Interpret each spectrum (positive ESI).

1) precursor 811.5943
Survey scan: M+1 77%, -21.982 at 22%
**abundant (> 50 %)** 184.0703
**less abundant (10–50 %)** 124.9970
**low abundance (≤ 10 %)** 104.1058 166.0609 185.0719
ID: Composition C46H85NO8P+; not identified further. What was isolated is the M+1 isotope of that ion. Elutes at 903 s. Collision energy 62.

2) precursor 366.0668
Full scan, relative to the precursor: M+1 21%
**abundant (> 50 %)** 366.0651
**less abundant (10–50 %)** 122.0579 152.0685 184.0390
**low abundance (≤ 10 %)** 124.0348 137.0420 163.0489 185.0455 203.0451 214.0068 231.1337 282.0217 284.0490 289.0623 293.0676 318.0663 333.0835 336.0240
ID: Not annotated. Elutes at 904 s. Collision energy 27.

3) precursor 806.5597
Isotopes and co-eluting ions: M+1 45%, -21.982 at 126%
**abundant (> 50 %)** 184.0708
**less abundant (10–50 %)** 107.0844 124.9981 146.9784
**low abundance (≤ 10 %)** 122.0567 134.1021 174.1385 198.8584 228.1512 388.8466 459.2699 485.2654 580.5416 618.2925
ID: Likely formula C46H80NO8P ([M+H]+, ion C46H81NO8P+). Likely class: Glycerophospholipids. Estimated probability 0.88. Elutes at 907 s. Collision energy 62.
Assigned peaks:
m/z 107.0844 C8H11+
m/z 124.9981 C2H6O4P+
m/z 184.0708 C5H15NO4P+
m/z 580.5416 C40H70NO+

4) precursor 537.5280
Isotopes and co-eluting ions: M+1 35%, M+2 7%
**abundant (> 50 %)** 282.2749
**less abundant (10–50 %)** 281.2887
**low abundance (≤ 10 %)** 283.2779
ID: Composition C34H69N2O2+; not identified further. A better scan would help confirm this. Much of the strong signal is not assigned to this ion. Elutes at 907 s. Collision energy 41.

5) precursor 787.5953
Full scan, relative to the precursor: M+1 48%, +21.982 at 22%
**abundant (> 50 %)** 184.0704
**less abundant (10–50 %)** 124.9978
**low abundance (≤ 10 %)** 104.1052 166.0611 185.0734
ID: Tentative composition C44H85NO8P+. What was isolated is the M+1 isotope of that ion. Estimated probability 0.75. Elutes at 909 s. Collision energy 61.

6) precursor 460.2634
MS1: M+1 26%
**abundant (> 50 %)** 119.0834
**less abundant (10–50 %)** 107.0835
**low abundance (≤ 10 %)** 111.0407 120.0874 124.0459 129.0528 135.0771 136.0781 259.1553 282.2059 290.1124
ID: Composition C26H38NO6+; not identified further. A better scan would help confirm this. Much of the strong signal is not assigned to this ion. Elutes at 910 s. Collision energy 34.

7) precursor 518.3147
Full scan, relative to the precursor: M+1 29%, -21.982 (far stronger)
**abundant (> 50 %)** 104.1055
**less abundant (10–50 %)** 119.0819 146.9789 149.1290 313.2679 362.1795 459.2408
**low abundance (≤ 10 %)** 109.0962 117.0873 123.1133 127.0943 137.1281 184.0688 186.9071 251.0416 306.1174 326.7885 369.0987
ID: Likely the lipid LPC 16:0 (C24H50NO7P, [M+Na]+). A better scan would help confirm this. Estimated probability 0.79. Elutes at 913 s. Collision energy 39.
Assigned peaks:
m/z 104.1055 C5H14NO+

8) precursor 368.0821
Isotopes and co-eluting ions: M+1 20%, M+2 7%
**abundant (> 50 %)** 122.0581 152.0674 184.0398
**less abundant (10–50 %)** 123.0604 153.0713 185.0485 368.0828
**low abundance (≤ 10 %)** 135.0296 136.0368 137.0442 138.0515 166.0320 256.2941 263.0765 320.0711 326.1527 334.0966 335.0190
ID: Composition C16H16F2N3O3S+; not identified further. Likely class: Benzimidazoles. Estimated probability 0.95. Elutes at 915 s. Collision energy 27.
Assigned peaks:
m/z 122.0581 C7H8NO+
m/z 166.0320 C5H9FNO2S+
m/z 184.0398 C8H7FNO3+
m/z 185.0485 C11H6FN2+
m/z 320.0711 C16H15FNO3S+ (loss of HFN2)
m/z 334.0966 C16H14F2N3O3+ (loss of H2S)
m/z 368.0828 precursor

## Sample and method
Organism or sample type: Homo sapiens
Acquired on: Agilent 6550 QTOF
Sample metadata: method: RPLC positive mode; material: follicular fluid; clinical group: unexplained infertility; sample source: Follicular fluid; fertility status: UI
Dataset: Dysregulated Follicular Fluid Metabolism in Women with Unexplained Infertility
